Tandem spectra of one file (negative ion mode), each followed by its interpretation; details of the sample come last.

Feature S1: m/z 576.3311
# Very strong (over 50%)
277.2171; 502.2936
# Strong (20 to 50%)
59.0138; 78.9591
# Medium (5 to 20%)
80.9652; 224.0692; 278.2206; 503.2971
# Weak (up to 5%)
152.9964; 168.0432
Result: Likely formula C26H48NO7P ([M+CH3COO]-, ion C28H51NO9P-). (p = 0.85). CE 27.5.
Assigned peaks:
- 59.0138 C2H3O2-
- 78.9591 O3P-
- 152.9964 C3H6O5P-
- 168.0432 C4H11NO4P-
- 224.0692 C7H15NO5P-
- 277.2171 C18H29O2-
- 502.2936 C25H45NO7P- loss of C3H6O2

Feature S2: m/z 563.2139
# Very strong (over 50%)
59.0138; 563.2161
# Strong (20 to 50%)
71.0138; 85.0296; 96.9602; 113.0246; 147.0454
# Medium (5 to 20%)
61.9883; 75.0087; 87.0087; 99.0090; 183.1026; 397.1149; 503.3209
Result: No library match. Ranked ion formulas (unconfirmed): C25H39O12S-, score 0.17. Fragments with one fitting formula: 113.0246 C5H5O3-, 99.0090 C4H3O3-, 87.0087 C3H3O3-, 85.0296 C4H5O2-, 75.0087 C2H3O3-, 71.0138 C3H3O2-, 59.0138 C2H3O2-. Possible markers: 113.0246 (hexuronic acid or hexose fragment). CE 27.5.

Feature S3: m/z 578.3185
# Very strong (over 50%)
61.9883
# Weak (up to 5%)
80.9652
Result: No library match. Ranked ion formulas (unconfirmed): C28H52NO7S2-, score 0.10. CE 27.5.

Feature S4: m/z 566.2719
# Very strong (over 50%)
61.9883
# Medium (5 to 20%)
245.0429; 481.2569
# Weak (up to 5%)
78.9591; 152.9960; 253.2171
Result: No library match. Ranked ion formulas (unconfirmed): C25H45NO11P-, score 0.86. If C25H45NO11P-: fragment formulas: 481.2569 C22H42O9P-, 245.0429 C6H14O8P-, 152.9960 C3H6O5P-. CE 27.5.

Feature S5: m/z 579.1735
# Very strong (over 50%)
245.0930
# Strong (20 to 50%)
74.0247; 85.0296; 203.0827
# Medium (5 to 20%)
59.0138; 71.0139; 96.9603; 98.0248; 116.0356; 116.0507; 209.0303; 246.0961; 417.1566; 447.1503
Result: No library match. No formula scored well. Fragments with one fitting formula: 116.0507 C8H6N-, 116.0356 C4H6NO3-, 98.0248 C4H4NO2-, 85.0296 C4H5O2-, 74.0247 C2H4NO2-, 71.0139 C3H3O2-, 59.0138 C2H3O2-. Possible markers: 74.0247 (glycinate). CE 27.5.

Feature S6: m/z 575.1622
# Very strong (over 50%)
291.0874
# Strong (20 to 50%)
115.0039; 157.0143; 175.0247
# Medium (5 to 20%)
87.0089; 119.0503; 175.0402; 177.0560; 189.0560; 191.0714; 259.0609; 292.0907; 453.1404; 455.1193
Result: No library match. Ranked ion formulas (unconfirmed): C24H31O16-, score 0.70; C35H28O6P-, score 0.17. If C24H31O16-: fragment formulas: 455.1193 C20H23O12-, 453.1404 C21H25O11-, 291.0874 C15H15O6-, 259.0609 C14H11O5-, 191.0714 C11H11O3-, 189.0560 C11H9O3-, 177.0560 C10H9O3-, 175.0402 C10H7O3-, 175.0247 C6H7O6-, 157.0143 C6H5O5-, 119.0503 C8H7O-, 115.0039 C4H3O4-, 87.0089 C3H3O3-. CE 27.5.

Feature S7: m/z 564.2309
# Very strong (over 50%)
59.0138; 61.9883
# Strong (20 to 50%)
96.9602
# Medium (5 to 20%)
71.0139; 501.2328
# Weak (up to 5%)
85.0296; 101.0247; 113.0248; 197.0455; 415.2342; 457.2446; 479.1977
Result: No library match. No formula scored well. Fragments with one fitting formula: 71.0139 C3H3O2-, 59.0138 C2H3O2-. CE 27.5.

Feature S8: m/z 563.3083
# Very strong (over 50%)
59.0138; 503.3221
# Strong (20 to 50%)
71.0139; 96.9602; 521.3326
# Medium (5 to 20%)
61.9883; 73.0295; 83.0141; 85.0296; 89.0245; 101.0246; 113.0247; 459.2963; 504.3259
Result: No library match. Ranked ion formulas (unconfirmed): C27H47O12-, score 0.15. Fragments with one fitting formula: 113.0247 C5H5O3-, 101.0246 C4H5O3-, 89.0245 C3H5O3-, 85.0296 C4H5O2-, 83.0141 C4H3O2-, 73.0295 C3H5O2-, 71.0139 C3H3O2-, 59.0138 C2H3O2-. CE 27.5.

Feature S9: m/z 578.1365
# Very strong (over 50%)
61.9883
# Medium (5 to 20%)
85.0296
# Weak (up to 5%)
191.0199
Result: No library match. Ranked ion formulas (unconfirmed): C22H28NO17-, score 0.75; C23H32NO12S2-, score 0.08. Fragments with one fitting formula: 85.0296 C4H5O2-. CE 27.5.

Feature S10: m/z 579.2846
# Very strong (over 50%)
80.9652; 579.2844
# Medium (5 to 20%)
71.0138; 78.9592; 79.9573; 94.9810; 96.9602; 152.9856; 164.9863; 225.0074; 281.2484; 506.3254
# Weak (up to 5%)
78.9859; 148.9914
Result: Likely the lipid SQMG 18:2 (C27H48O11S, [M-H]-). (p = 0.83). CE 27.5.
Assigned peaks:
- 71.0138 C3H3O2-
- 78.9859 CH3O2S-
- 80.9652 HO3S-
- 94.9810 CH3O3S-
- 96.9602 HO4S-
- 148.9914 C4H5O4S-
- 152.9856 C3H5O5S-
- 164.9863 C4H5O5S-
- 225.0074 C6H9O7S-
- 281.2484 C18H33O2-
- 579.2844 precursor

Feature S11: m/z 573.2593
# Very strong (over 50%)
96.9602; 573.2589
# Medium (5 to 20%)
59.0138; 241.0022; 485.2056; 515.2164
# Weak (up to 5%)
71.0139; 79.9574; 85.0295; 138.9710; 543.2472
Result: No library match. Ranked ion formulas (unconfirmed): C24H45O13S-, score 0.31. Fragments with one fitting formula: 59.0138 C2H3O2-. CE 27.5.

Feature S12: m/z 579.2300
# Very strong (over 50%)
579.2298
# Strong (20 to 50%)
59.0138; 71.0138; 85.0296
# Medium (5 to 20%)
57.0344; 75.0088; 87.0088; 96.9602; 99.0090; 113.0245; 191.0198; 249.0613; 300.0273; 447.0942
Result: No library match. Ranked ion formulas (unconfirmed): C26H35N4O11-, score 0.18. Fragments with one fitting formula: 113.0245 C5H5O3-, 99.0090 C4H3O3-, 87.0088 C3H3O3-, 85.0296 C4H5O2-, 75.0088 C2H3O3-, 71.0138 C3H3O2-, 59.0138 C2H3O2-, 57.0344 C3H5O-. Possible markers: 113.0245 (hexuronic acid or hexose fragment). CE 27.5.

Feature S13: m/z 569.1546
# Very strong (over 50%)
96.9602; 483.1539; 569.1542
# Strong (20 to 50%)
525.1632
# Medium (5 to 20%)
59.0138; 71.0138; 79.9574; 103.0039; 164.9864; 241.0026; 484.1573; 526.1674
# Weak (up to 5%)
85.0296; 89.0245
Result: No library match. No formula scored well. Fragments with one fitting formula: 103.0039 C3H3O4-, 71.0138 C3H3O2-, 59.0138 C2H3O2-. CE 27.5.

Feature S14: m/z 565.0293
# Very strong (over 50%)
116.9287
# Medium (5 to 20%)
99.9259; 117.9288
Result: Reads as inorganic or metal-containing ion. (p = 0.80). CE 27.5.

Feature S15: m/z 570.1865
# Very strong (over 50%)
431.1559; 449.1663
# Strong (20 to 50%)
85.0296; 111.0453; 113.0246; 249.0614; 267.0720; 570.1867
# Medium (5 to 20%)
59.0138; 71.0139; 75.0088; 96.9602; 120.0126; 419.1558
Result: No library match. No formula scored well. Fragments with one fitting formula: 113.0246 C5H5O3-, 111.0453 C6H7O2-, 85.0296 C4H5O2-, 75.0088 C2H3O3-, 71.0139 C3H3O2-, 59.0138 C2H3O2-. Possible markers: 113.0246 (hexuronic acid or hexose fragment). CE 27.5.

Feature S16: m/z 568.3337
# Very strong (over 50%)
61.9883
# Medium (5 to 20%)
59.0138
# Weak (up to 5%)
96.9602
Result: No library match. Ranked ion formulas (unconfirmed): C26H50NO12-, score 0.85; C27H54NO7S2-, score 0.15. Fragments with one fitting formula: 59.0138 C2H3O2-. CE 27.5.

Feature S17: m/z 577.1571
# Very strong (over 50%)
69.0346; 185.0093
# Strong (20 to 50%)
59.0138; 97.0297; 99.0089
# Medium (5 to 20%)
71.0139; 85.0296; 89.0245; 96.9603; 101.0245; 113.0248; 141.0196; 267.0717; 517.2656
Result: Tentative composition C27H29O14-. The call may need more than this one scan. (p = 0.65). CE 27.5.
Candidates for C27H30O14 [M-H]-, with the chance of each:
- Rhoifolin, CC1OC(OC2C(Oc3cc(O)c4c(=O)cc(-c5ccc(O)cc5)oc4c3)OC(CO)C(O)C2O)C(O)C(O)C1O (0.32)
- Isorhoifolin, CC1OC(OCC2OC(Oc3cc(O)c4c(=O)cc(-c5ccc(O)cc5)oc4c3)C(O)C(O)C2O)C(O)C(O)C1O (0.04)
- Apigenin 5-O-neohesperidoside, CC1OC(OC2C(Oc3cc(O)cc4oc(-c5ccc(O)cc5)cc(=O)c34)OC(CO)C(O)C2O)C(O)C(O)C1O (0.03)
- something else (0.61)
Assigned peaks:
- 59.0138 C2H3O2-
- 69.0346 C4H5O-
- 71.0139 C3H3O2-
- 85.0296 C4H5O2-
- 89.0245 C3H5O3-
- 97.0297 C5H5O2-
- 99.0089 C4H3O3-
- 101.0245 C4H5O3-
- 113.0248 C5H5O3-
- 141.0196 C6H5O4-
- 185.0093 C7H5O6-
- 267.0717 C9H15O9-

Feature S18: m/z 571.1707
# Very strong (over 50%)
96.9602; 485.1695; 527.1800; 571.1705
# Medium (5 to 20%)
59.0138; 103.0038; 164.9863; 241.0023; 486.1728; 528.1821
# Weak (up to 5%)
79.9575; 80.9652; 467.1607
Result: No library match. No formula scored well. Fragments with one fitting formula: 103.0038 C3H3O4-, 59.0138 C2H3O2-. CE 27.5.

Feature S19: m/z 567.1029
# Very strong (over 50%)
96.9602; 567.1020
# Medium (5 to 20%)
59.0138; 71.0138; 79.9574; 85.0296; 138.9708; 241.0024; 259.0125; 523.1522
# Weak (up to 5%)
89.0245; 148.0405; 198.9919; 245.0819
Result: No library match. Ranked ion formulas (unconfirmed): C22H23N4O12S-, score 0.23. Fragments with one fitting formula: 89.0245 C3H5O3-, 85.0296 C4H5O2-, 71.0138 C3H3O2-, 59.0138 C2H3O2-. CE 27.5.

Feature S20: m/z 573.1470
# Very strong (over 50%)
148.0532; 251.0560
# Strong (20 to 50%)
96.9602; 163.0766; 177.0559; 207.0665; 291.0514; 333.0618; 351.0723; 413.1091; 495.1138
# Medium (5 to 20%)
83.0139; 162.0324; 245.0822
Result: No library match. Ranked ion formulas (unconfirmed): C24H29O16-, score 0.45. Fragments with one fitting formula: 83.0139 C4H3O2-. CE 27.5.

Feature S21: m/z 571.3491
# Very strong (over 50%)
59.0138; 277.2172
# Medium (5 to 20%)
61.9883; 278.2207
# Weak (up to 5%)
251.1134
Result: Tentative composition C30H51O10-. (p = 0.80). CE 27.5.
Assigned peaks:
- 59.0138 C2H3O2-
- 251.1134 C10H19O7-
- 277.2172 C18H29O2-

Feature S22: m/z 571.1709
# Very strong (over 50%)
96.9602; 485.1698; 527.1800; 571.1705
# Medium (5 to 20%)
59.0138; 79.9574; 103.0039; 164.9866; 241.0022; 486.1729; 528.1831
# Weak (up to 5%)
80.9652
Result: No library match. No formula scored well. Fragments with one fitting formula: 103.0039 C3H3O4-, 59.0138 C2H3O2-. CE 27.5.

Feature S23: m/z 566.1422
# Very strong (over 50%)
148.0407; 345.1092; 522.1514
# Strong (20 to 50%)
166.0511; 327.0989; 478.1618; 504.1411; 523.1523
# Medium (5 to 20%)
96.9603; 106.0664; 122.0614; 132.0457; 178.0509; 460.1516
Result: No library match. No formula scored well. Fragments with one fitting formula: 122.0614 C7H8NO-, 106.0664 C7H8N-. CE 27.5.

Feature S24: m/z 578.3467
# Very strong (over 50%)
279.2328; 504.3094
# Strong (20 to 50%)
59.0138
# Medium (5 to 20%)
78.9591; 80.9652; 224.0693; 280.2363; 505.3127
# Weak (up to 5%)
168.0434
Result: A weak lead: LPC 18:2, C26H50NO7P, [M+CH3COO]-. (p = 0.50). CE 27.5.
Assigned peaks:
- 59.0138 C2H3O2-
- 78.9591 O3P-
- 224.0693 C7H15NO5P-
- 279.2328 C18H31O2-
- 504.3094 C25H47NO7P- loss of C3H6O2

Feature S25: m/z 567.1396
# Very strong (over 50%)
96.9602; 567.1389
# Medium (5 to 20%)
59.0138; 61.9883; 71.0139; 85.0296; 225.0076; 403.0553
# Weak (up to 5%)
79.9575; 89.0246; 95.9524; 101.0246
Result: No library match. Ranked ion formulas (unconfirmed): C23H27N4O11S-, score 0.16. Fragments with one fitting formula: 85.0296 C4H5O2-, 71.0139 C3H3O2-, 59.0138 C2H3O2-. CE 27.5.

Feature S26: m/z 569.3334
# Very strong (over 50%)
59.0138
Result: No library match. Ranked ion formulas (unconfirmed): C31H45N4O6-, score 0.19. Fragments with one fitting formula: 59.0138 C2H3O2-. CE 27.5.

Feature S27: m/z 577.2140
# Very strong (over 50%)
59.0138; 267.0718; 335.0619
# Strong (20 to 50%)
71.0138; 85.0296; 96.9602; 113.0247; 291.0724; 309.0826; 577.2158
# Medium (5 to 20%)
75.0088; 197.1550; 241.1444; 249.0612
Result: Tentative composition C25H37O15-. (p = 0.59). CE 27.5.
Assigned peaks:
- 59.0138 C2H3O2-
- 71.0138 C3H3O2-
- 75.0088 C2H3O3-
- 85.0296 C4H5O2-
- 113.0247 C5H5O3-
- 197.1550 C12H21O2-
- 241.1444 C13H21O4-
- 249.0612 C9H13O8-
- 267.0718 C9H15O9-
- 291.0724 C11H15O9-
- 309.0826 C11H17O10-
- 335.0619 C12H15O11-
- 577.2158 precursor

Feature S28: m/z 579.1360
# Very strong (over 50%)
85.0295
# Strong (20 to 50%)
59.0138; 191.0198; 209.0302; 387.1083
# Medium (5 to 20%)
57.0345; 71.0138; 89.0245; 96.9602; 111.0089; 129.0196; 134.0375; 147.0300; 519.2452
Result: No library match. Ranked ion formulas (unconfirmed): C26H27O15-, score 0.71. If right, neutral C26H28O15, [M-H]-. If C26H27O15-: fragments: 387.1083 C20H19O8-, 209.0302 C6H9O8-, 191.0198 C6H7O7-, 147.0300 C5H7O5-, 129.0196 C5H5O4-, 111.0089 C5H3O3-, 89.0245 C3H5O3-, 85.0295 C4H5O2-, 71.0138 C3H3O2-, 59.0138 C2H3O2-, 57.0345 C3H5O-. CE 27.5.

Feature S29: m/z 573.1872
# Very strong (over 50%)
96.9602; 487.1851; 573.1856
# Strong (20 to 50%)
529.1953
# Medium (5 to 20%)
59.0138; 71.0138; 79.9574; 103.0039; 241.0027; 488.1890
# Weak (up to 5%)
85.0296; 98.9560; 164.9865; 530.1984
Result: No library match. No formula scored well. Fragments with one fitting formula: 103.0039 C3H3O4-, 71.0138 C3H3O2-, 59.0138 C2H3O2-. CE 27.5.

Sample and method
Organism listed for the study: Pithecellobium dulce
Mass spectrometer: Q Exactive
Dataset: Reference metabolome of Pithecellobium dulce, several tissues, redundant spectra removed
